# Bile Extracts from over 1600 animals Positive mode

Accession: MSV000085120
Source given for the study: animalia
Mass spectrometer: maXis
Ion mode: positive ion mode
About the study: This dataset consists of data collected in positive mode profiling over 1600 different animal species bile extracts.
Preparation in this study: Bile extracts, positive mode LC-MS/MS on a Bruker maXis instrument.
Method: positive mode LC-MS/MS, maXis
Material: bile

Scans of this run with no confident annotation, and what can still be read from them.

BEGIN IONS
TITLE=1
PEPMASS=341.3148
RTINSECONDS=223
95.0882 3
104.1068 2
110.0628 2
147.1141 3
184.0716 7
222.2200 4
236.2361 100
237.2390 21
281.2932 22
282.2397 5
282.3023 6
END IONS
Tentative composition C20H41N2O2+.
Fragment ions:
  m/z 222.2200 C15H28N+ loss of C5H13NO2
  m/z 236.2361 C16H30N+ loss of C4H11NO2
  m/z 281.2932 C18H37N2+ loss of C2H4O2

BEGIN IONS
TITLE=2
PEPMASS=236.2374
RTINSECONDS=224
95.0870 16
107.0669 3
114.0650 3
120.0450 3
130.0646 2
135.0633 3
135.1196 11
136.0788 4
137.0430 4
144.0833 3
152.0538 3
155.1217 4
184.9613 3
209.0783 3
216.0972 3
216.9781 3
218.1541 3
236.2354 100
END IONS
Tentative composition C16H30N+.

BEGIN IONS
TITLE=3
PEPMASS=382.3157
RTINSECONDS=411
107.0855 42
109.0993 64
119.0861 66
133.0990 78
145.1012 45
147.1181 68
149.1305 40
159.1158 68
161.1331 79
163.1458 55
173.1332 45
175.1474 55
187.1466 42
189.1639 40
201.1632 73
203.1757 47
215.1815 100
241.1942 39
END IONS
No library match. Formula: undetermined. Small ions: 173.1332 C13H17+, 161.1331 C12H17+, 147.1181 C11H15+, 145.1012 C11H13+, 119.0861 C9H11+, 107.0855 C8H11+.

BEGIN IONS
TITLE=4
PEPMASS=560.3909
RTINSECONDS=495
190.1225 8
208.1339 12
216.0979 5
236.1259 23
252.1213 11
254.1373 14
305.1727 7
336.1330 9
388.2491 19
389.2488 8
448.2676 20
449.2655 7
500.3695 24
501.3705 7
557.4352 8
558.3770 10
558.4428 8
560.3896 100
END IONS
Ion C31H55NNaO6+, likely [M+Na]+ of C31H55NO6; structure open.
Fragment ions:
  m/z 190.1225 C12H16NO+
  m/z 208.1339 C12H18NO2+
  m/z 216.0979 C11H15NNaO2+
  m/z 236.1259 C11H19NNaO3+
  m/z 448.2676 C23H39NNaO6+ loss of C8H16
  m/z 500.3695 C29H51NNaO4+ loss of C2H4O2
  m/z 560.3896 C31H55NNaO6+ (precursor)

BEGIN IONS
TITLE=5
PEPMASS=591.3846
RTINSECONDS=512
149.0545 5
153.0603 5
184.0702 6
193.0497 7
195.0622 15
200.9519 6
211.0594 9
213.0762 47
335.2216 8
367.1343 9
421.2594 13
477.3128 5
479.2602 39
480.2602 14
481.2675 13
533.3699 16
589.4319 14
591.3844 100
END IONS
Tentative composition C32H56NaO8+. The call may need more than this one scan.
Fragment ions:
  m/z 193.0497 C10H9O4+
  m/z 195.0622 C8H12NaO4+
  m/z 211.0594 C10H11O5+
  m/z 213.0762 C10H13O5+
  m/z 367.1343 C16H24NaO8+
  m/z 479.2602 C24H40NaO8+ loss of C8H16
  m/z 591.3844 C32H56NaO8+ (precursor)

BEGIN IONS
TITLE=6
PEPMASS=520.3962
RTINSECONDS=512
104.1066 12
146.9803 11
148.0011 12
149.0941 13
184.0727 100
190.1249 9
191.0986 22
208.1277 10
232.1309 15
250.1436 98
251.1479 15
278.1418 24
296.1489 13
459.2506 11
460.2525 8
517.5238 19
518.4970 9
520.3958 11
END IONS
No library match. Formula: undetermined. Small ions: 104.1066 C5H14NO+.

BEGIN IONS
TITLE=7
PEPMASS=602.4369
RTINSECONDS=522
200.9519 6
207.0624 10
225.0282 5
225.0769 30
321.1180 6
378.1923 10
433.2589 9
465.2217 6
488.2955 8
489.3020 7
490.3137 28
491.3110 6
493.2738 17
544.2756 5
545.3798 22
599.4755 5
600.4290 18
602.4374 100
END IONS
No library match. Ranked ion formulas (unconfirmed): C36H60NO6+, score 0.17.

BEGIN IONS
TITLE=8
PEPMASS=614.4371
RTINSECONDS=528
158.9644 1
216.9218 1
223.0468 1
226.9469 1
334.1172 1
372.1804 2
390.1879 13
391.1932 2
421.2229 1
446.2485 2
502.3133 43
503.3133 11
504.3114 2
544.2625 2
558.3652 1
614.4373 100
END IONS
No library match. Ranked ion formulas (unconfirmed): C30H65NO9P+, score 0.17.
